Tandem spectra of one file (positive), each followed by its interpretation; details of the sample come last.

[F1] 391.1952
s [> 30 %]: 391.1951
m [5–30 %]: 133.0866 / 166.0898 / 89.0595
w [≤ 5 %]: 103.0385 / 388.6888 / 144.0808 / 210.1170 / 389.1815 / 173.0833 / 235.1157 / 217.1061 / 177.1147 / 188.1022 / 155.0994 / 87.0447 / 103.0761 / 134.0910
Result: Ion formula probably C16H32NaO9+. This ion alone may not settle the call. Elutes at 3.2 min.

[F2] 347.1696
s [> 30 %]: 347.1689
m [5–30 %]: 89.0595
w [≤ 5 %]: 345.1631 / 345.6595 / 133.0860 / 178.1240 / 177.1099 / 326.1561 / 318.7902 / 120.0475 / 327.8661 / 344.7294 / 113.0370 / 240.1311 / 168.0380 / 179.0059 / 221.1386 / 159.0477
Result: Fragments with one fitting formula: 89.0595 C4H9O2+. Elutes at 3.1 min.

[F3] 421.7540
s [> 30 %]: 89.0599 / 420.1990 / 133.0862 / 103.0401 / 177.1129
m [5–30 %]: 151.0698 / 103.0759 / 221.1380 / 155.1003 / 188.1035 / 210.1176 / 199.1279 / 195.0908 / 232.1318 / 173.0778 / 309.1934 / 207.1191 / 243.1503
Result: Fragments with one fitting formula: 103.0759 C5H11O2+, 89.0599 C4H9O2+. Elutes at 3.3 min.

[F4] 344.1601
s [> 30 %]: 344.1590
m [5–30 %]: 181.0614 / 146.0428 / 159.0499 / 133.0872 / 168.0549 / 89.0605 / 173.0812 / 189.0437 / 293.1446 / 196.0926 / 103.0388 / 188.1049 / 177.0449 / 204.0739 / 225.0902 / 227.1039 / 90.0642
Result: Fragments with one fitting formula: 103.0388 C4H7O3+, 89.0605 C4H9O2+. Elutes at 3.1 min.

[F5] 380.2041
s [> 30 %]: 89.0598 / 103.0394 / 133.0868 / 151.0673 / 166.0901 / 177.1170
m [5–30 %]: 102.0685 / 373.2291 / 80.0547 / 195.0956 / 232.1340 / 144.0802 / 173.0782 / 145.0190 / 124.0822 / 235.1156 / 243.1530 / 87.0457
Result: Probably not a sample metabolite as such: magnesium adduct ion, MgC17H30N3O5+. Confidence 0.62. Elutes at 3.2 min.

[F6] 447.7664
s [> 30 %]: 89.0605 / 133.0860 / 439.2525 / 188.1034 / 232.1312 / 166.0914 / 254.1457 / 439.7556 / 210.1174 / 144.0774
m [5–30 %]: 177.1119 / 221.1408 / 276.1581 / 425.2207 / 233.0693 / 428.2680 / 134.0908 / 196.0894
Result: Fragments with one fitting formula: 144.0774 C5H10N3O2+, 89.0605 C4H9O2+. Elutes at 3.3 min.

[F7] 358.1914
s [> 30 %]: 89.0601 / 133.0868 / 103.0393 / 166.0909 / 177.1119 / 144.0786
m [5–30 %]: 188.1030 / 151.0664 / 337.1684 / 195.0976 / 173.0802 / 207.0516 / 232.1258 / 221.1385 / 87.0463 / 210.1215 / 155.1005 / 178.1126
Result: Probably not a sample metabolite as such: magnesium adduct ion, MgC10H30N4O8+. Confidence 0.50. Elutes at 3.1 min.

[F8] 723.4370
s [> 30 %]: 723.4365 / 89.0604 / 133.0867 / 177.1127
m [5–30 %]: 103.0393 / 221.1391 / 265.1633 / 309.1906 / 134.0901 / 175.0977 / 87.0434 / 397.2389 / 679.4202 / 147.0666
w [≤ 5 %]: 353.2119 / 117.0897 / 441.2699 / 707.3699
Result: Assigned ions: 177.1127 C8H17O4+, 103.0393 C4H7O3+, 89.0604 C4H9O2+. Tentatively HO-PEG16-OH, OCCOCCOCCOCCOCCOCCOCCOCCOCCOCCOCCOCCOCCOCCOCCOCCO (C32H66O17, [M+H]+). Likely class: Organooxygen compounds. Confidence 0.69. Elutes at 3.2 min.
Possible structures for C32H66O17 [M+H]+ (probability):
- 0.69 HO-PEG16-OH, OCCOCCOCCOCCOCCOCCOCCOCCOCCOCCOCCOCCOCCOCCOCCOCCO
- 0.31 something else

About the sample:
Source: Homo sapiens
Mass spectrometer: maXis impact HD
Sample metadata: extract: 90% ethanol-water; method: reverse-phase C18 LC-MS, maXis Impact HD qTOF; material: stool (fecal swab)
Dataset: American Gut Phase 1 - Metabolomics
Keywords: human, stool, fecal, metabolome
Repository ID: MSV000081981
